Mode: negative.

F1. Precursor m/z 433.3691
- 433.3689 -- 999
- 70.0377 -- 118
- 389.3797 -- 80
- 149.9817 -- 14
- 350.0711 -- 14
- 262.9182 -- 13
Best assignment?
Tentative composition C28H49O3-. Elutes at 24.3 min. CE 21.5.

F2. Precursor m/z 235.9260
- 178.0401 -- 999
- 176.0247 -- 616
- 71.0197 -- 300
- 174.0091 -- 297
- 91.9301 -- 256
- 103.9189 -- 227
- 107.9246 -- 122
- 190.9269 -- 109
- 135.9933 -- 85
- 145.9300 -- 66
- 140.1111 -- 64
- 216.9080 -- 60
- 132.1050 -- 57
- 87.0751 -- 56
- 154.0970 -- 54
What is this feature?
Reads as inorganic or metal-containing ion. A better scan would help confirm this. Confidence 0.78. The spectrum may be mixed. Elutes at 24.3 min. CE 21.5.

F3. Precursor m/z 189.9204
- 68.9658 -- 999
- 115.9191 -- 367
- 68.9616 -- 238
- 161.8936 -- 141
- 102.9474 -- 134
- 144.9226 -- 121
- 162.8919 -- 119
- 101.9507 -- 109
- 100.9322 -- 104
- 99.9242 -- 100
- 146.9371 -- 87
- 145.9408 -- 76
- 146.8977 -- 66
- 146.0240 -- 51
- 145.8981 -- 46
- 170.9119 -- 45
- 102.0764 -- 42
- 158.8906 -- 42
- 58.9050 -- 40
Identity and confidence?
Reads as inorganic or metal-containing ion. Confidence 0.80. Elutes at 24.3 min. CE 21.5.

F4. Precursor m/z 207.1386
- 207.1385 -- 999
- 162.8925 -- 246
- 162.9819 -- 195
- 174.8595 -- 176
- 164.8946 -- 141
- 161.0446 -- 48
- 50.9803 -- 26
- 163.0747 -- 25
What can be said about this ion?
Reads as inorganic or metal-containing ion. Confidence 0.80. The spectrum may be mixed. Elutes at 24.4 min. CE 21.5.

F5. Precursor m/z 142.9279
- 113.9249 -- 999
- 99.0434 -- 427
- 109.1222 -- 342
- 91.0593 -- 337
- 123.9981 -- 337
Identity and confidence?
Reads as inorganic or metal-containing ion. A better scan would help confirm this. Confidence 0.78. The spectrum may be mixed. Elutes at 24.3 min. CE 21.5.

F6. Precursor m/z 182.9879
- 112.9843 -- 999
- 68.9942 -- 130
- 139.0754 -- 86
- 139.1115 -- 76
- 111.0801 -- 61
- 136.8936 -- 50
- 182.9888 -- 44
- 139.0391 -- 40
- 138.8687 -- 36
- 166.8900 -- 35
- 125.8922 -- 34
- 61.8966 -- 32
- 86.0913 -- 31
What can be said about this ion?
Reads as inorganic or metal-containing ion. Confidence 0.80. Elutes at 24.4 min. CE 21.5.

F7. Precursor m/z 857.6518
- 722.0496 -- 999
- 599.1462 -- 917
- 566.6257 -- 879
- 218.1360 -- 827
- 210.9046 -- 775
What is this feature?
Tentative composition C52H89O9-. A better scan would help confirm this. Some main peaks are unassigned, so the spectrum may be mixed. Elutes at 24.4 min. CE 21.5.

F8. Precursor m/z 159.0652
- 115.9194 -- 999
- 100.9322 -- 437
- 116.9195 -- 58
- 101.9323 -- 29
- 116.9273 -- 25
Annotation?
Reads as inorganic or metal-containing ion. Confidence 0.80. The spectrum may be mixed. Elutes at 24.3 min. CE 21.5.

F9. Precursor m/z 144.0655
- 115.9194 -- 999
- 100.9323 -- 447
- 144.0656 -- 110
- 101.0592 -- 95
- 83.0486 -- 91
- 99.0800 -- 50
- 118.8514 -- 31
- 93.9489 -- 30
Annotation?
Reads as inorganic or metal-containing ion. Confidence 0.80. Elutes at 24.3 min. CE 21.5.

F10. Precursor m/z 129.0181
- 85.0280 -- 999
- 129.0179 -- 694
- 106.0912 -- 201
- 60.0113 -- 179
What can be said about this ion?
Reads as inorganic or metal-containing ion. A better scan would help confirm this. Confidence 0.78. The spectrum may be mixed. Elutes at 24.3 min. CE 21.5.

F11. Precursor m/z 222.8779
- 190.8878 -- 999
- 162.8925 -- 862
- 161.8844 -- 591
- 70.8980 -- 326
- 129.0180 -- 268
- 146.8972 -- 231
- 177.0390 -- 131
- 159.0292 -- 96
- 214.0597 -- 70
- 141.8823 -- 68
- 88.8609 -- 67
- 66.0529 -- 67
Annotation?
Reads as inorganic or metal-containing ion. Confidence 0.80. Elutes at 24.4 min. CE 21.5.

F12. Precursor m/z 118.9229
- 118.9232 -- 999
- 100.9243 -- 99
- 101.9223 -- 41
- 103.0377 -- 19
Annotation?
Reads as inorganic or metal-containing ion. A better scan would help confirm this. Confidence 0.78. The spectrum may be mixed. Elutes at 24.4 min. CE 21.5.

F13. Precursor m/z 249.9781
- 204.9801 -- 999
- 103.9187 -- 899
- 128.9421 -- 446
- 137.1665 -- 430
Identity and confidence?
Reads as inorganic or metal-containing ion. Confidence 0.65. The spectrum may be mixed. Elutes at 24.3 min. CE 21.5.

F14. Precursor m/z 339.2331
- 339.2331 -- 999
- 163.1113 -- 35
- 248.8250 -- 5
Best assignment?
Likely 2,2`-Methylenebis(6-tert-butyl-p-cresol), Cc1cc(Cc2cc(C)cc(C(C)(C)C)c2O)c(O)c(C(C)(C)C)c1 (C23H32O2, [M-H]-). Elutes at 24.4 min. CE 21.5.

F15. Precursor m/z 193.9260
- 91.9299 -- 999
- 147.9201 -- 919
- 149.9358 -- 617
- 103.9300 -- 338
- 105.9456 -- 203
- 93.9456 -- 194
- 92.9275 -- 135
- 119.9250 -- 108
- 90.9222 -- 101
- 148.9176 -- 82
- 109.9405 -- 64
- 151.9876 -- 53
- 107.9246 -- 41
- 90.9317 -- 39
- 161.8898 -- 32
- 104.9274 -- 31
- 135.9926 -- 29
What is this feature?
Reads as inorganic or metal-containing ion. Confidence 0.80. Elutes at 24.4 min. CE 21.5.

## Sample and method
Source: Solanum lycopersicum
MS platform: Thermo Q Exactive Plus Orbitrap
Strain: Moneymaker
Extract: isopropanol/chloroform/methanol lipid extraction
Material: roots
Treatment: hypoxia (48 h waterlogging)
Method: C30 reversed phase, negative mode
This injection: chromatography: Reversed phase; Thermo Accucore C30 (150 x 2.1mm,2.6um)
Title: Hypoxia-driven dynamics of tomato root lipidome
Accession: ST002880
